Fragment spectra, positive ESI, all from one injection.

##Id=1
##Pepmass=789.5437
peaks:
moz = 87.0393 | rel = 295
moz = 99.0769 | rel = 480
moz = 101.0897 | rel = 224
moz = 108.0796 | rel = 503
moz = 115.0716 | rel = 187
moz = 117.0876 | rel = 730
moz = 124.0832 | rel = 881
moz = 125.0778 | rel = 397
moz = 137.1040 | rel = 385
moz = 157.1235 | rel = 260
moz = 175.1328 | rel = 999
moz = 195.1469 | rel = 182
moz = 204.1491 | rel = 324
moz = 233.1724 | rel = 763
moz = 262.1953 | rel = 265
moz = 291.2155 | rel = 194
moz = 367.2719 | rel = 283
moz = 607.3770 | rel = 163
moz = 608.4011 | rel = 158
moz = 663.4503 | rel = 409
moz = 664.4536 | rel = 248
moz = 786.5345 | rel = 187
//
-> Best ion formula, uncertain: C46H78O8P+. Another ion of the same compound would help confirm this. Much of the strong signal is not assigned to this ion. Retention 6.4 min.

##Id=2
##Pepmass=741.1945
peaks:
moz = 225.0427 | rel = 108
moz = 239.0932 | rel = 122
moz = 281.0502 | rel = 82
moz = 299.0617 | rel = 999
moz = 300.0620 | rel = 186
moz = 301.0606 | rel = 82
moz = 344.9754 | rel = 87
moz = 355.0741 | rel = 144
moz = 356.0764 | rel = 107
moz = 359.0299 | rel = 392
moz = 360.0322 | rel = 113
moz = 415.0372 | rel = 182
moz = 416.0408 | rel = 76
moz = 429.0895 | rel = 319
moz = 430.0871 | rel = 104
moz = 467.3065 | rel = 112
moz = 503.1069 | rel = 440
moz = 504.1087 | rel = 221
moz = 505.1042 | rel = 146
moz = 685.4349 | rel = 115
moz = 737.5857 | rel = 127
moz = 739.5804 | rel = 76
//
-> Likely siloxane background ion. Retention 6.4 min.

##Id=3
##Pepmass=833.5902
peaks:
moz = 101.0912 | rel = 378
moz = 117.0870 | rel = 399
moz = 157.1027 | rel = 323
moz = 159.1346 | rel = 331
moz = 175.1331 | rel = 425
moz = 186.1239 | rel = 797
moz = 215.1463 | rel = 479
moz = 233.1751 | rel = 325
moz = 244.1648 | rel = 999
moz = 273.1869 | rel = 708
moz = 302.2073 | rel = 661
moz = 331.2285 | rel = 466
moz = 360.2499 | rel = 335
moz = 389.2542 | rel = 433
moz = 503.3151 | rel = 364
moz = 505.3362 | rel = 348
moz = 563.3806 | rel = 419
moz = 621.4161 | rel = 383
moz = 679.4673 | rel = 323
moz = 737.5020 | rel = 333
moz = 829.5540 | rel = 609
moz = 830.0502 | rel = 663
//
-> Tentatively the lipid PC 40:7 (C48H82NO8P, [M+H]+). What was isolated is the M+1 isotope of that ion. Retention 6.5 min.

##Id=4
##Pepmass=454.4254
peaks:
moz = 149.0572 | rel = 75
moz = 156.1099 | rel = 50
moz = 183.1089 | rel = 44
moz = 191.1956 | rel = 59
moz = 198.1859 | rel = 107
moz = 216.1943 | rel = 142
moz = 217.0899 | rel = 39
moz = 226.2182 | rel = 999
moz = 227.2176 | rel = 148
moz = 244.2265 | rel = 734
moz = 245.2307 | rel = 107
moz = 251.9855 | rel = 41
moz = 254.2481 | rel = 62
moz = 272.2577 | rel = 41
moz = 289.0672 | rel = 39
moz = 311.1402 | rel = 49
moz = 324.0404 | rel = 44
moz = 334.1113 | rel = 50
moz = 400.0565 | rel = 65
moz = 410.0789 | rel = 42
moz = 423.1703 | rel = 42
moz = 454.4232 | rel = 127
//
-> Best ion formula, uncertain: C28H56NO3+. Retention 6.5 min.

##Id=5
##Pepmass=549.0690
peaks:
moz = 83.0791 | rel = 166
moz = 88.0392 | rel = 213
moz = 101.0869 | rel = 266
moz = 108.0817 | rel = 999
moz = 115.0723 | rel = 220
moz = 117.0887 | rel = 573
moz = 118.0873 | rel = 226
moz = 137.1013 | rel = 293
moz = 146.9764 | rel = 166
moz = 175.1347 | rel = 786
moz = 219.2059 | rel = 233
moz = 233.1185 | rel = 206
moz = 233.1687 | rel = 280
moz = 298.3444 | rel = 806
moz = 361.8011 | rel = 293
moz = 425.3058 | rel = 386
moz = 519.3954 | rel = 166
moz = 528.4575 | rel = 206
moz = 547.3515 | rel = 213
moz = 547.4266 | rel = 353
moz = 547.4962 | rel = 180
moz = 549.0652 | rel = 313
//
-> Fragments with one fitting formula: 118.0873 C5H12NO2+, 108.0817 C7H10N+, 88.0392 C3H6NO2+. No confident formula. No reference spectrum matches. Retention 6.6 min.

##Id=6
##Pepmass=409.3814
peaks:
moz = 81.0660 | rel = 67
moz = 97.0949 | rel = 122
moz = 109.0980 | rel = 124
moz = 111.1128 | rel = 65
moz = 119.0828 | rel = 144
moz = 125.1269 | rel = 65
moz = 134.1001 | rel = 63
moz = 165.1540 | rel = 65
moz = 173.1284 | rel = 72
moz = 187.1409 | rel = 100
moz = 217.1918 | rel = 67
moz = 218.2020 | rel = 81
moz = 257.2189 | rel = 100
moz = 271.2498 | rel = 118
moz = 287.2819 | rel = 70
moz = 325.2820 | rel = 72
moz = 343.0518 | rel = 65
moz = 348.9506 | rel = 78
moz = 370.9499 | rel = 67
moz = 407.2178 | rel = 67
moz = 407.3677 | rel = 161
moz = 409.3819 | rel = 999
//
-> Best ion formula, uncertain: C30H49+. A better scan would help confirm this. Retention 6.6 min.

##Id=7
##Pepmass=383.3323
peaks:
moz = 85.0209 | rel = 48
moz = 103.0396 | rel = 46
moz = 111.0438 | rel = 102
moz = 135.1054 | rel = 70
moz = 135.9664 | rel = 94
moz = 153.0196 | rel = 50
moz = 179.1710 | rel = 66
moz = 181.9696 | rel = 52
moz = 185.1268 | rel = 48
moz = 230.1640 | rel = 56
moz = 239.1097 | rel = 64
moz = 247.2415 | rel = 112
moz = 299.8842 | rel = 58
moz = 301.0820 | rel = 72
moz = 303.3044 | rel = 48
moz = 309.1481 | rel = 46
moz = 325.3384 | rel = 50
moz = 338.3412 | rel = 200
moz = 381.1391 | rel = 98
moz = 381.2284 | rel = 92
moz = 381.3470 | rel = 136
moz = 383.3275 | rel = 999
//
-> Best ion formula, uncertain: C27H43O+. A better scan would help confirm this. Retention 6.6 min.

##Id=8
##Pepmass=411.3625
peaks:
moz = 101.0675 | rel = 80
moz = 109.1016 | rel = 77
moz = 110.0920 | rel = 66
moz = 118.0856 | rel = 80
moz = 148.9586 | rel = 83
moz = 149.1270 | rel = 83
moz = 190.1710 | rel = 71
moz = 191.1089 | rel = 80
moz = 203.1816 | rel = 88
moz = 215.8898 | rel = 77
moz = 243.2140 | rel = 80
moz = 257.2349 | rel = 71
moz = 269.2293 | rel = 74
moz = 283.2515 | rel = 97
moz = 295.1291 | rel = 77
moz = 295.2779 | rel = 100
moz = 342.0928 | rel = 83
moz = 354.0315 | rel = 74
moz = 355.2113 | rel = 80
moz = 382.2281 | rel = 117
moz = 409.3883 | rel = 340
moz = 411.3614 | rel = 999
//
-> Best ion formula, uncertain: C29H47O+. A better scan would help confirm this. Retention 6.6 min.

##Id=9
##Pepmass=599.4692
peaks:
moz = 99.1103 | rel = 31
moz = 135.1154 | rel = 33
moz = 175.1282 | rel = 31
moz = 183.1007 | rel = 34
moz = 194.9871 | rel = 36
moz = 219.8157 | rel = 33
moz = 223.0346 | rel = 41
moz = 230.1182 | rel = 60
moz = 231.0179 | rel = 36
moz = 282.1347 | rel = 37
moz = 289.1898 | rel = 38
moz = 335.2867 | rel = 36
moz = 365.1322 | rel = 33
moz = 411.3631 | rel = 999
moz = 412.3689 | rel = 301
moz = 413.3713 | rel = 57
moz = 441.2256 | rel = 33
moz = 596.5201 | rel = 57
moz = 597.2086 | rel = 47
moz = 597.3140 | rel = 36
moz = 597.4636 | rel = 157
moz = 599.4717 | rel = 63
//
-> Best ion formula, uncertain: C38H63O5+. A better scan would help confirm this. Retention 6.6 min.
Possible structures for C38H62O5 [M+H]+ (probability): CCC(CCC(C)C1CCC2C3C(=O)C=C4CC(OC(=O)CCCCCCCC(=O)O)CCC4(C)C3CCC12C)C(C)C (in silico) (10%); something else (90%)
Peak formulas, by exact mass: 411.3631: C29H47O+

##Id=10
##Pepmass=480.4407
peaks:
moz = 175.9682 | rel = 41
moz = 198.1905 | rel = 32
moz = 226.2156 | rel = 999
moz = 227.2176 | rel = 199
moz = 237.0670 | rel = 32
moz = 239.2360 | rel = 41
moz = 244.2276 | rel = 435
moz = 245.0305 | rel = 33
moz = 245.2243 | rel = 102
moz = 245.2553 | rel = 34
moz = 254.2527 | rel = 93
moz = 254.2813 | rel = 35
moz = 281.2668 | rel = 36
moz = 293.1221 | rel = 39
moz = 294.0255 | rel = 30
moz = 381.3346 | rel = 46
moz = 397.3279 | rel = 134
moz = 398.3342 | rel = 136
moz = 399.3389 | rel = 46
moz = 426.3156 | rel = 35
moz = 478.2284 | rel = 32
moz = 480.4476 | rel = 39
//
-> Best ion formula, uncertain: C30H58NO3+. A better scan would help confirm this. Retention 6.6 min.
Peak formulas, by exact mass: 381.3346: C24H45O3+ (loss of C6H13N); 245.2243: C18H29+; 244.2276: C14H30NO2+; 239.2360: C16H31O+; 226.2156: C14H28NO+

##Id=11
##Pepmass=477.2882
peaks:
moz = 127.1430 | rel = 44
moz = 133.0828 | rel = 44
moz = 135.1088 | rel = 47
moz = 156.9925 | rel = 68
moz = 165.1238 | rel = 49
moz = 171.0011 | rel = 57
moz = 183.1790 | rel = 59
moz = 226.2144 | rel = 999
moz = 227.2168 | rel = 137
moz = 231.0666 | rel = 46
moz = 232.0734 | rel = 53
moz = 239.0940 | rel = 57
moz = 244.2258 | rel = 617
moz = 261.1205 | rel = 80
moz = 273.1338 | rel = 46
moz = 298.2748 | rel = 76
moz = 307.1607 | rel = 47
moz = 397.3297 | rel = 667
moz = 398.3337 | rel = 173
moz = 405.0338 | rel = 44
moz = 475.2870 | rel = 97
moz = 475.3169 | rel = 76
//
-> Best ion formula, uncertain: C22H46NaO7S+. A better scan would help confirm this. Much of the strong signal is not assigned to this ion. Retention 6.6 min.

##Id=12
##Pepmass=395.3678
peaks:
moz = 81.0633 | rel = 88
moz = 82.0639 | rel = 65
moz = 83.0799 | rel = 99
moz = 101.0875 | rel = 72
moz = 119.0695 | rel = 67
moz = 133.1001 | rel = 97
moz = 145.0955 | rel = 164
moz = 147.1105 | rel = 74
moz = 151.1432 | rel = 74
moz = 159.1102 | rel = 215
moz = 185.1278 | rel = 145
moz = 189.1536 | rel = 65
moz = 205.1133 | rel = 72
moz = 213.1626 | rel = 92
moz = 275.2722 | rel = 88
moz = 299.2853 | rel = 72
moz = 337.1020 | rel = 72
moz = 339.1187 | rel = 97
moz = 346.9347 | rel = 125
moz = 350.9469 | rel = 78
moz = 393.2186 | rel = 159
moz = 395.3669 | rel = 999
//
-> Best ion formula, uncertain: C29H47+. A better scan would help confirm this. Retention 6.7 min.

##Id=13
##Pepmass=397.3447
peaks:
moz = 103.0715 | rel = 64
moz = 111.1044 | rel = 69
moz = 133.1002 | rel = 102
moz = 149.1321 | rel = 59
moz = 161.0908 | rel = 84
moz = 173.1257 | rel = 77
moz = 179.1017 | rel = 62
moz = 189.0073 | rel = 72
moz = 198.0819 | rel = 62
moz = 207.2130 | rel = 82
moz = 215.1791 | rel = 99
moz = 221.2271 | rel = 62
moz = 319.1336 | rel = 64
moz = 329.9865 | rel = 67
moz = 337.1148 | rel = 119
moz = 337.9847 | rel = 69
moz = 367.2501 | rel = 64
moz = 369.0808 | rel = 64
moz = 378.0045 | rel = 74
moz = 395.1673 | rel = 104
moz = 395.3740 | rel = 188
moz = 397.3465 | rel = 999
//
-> Best ion formula, uncertain: C28H45O+. A better scan would help confirm this. Retention 6.8 min.

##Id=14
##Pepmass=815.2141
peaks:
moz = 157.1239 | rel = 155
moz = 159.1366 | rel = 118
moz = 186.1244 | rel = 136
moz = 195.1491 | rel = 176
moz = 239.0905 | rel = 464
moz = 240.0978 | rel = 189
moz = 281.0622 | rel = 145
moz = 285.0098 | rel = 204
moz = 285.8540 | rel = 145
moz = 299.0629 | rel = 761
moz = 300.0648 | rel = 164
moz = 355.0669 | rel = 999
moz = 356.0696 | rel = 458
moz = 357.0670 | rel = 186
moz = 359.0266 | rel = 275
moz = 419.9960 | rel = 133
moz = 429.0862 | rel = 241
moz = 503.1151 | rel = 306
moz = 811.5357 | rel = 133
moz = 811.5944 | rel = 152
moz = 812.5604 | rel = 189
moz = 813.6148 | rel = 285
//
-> Likely siloxane background ion. A better scan would help confirm this. Retention 6.8 min.

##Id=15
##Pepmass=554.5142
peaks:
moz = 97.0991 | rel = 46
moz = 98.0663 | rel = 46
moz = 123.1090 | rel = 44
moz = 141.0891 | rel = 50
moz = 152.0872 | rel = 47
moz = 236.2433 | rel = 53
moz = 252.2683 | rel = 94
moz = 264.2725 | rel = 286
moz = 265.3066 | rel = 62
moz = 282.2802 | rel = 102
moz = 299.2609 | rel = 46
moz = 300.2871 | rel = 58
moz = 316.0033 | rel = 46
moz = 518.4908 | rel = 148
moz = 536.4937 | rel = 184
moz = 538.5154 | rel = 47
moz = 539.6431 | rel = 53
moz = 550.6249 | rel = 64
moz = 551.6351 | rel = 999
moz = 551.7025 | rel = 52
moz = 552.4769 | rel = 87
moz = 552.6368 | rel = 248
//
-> Best ion formula, uncertain: C34H68NO4+. Much of the strong signal is not assigned to this ion. Retention 6.9 min.

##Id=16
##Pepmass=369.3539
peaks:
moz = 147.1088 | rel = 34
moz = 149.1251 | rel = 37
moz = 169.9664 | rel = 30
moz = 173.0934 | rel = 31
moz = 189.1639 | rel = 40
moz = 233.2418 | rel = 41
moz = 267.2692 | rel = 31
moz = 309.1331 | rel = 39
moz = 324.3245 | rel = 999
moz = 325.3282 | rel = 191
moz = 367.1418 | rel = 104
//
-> Best ion formula, uncertain: C27H45+. A better scan would help confirm this. Retention 7.0 min.

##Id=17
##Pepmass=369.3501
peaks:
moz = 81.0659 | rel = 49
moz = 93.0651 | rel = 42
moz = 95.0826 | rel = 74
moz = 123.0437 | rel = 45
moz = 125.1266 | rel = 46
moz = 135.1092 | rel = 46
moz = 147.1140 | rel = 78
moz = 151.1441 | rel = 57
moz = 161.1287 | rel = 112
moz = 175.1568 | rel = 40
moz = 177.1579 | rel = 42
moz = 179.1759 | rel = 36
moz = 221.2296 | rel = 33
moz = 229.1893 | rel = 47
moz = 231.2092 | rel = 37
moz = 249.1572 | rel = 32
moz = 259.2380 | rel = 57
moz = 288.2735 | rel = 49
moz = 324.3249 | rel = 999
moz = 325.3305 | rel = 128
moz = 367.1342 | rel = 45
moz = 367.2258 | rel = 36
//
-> The ion is C27H45+. A better scan would help confirm this. Retention 7.0 min.

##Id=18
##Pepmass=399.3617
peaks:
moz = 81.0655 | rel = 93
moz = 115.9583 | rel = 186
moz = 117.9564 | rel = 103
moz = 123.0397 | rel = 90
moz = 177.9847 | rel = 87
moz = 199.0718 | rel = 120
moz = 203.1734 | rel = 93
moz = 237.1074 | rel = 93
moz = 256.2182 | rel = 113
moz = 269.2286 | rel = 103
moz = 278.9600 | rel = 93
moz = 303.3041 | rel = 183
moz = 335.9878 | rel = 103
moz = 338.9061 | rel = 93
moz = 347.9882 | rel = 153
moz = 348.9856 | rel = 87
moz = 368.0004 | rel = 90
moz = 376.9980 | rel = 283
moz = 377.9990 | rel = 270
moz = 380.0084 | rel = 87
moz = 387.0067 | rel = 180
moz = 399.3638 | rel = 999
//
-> Best ion formula, uncertain: C28H47O+. A better scan would help confirm this. Retention 7.0 min.

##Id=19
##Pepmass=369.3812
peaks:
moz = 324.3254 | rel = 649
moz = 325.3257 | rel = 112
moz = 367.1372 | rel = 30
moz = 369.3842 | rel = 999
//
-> Best ion formula, uncertain: C23H49N2O+. A better scan would help confirm this. Retention 7.0 min.
Possible structures for C23H48N2O [M+H]+ (probability): Stearamidopropyl dimethylamine, CCCCCCCCCCCCCCCCCC(=O)NCCCN(C)C (16%); N-[3-(dimethylamino)propyl]-16-methylheptadecanamide, CC(C)CCCCCCCCCCCCCCC(=O)NCCCN(C)C (10%); something else (74%)
Peak formulas, by exact mass: 369.3842: C23H49N2O+ (precursor); 324.3254: C21H42NO+ (loss of C2H7N)

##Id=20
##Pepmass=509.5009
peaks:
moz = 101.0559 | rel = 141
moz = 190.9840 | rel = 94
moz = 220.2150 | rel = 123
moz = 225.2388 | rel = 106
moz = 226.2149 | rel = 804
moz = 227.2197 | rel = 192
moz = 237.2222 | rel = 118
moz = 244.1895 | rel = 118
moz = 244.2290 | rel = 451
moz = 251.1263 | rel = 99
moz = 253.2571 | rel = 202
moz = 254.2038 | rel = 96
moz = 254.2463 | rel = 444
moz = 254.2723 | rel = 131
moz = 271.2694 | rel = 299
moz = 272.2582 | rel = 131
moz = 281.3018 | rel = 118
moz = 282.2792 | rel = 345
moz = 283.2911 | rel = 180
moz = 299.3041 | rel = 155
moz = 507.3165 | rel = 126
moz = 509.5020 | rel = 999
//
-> Best ion formula, uncertain: C32H65N2O2+. A better scan would help confirm this. Retention 7.0 min.

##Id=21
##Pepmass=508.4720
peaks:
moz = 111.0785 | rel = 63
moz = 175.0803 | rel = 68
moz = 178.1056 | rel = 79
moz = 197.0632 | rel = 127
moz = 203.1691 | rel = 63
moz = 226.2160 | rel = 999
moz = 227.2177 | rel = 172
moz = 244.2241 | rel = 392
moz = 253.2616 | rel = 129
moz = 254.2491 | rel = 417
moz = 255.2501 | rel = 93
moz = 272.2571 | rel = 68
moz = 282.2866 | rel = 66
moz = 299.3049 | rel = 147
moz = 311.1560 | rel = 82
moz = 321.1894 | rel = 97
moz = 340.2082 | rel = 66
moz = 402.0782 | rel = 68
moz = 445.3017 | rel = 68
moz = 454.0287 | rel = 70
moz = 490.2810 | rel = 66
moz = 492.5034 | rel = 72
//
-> Probably Cer 32:2;O2, C32H61NO3, as [M+H]+. Retention 7.1 min.
Peak formulas, by exact mass: 272.2571: C16H34NO2+; 254.2491: C16H32NO+; 244.2241: C14H30NO2+; 226.2160: C14H28NO+; 111.0785: C7H11O+

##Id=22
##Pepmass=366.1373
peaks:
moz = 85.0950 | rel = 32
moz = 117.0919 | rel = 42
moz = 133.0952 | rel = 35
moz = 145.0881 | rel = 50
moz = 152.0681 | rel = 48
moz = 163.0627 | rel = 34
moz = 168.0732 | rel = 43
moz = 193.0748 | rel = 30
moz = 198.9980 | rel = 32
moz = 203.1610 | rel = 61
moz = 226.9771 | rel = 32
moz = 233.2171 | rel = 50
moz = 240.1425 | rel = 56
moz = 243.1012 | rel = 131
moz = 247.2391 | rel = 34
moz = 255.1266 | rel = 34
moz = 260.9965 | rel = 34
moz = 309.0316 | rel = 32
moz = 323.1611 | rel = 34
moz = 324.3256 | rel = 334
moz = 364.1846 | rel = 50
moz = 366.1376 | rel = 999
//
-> Fragments with one fitting formula: 133.0952 C5H13N2O2+, 117.0919 C6H13O2+. No confident formula. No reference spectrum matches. Retention 7.1 min.

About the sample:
Sample origin: Homo sapiens
Instrument: maXis
This injection: material: skin; clinical group: healthy
Title: DrugMetabolism
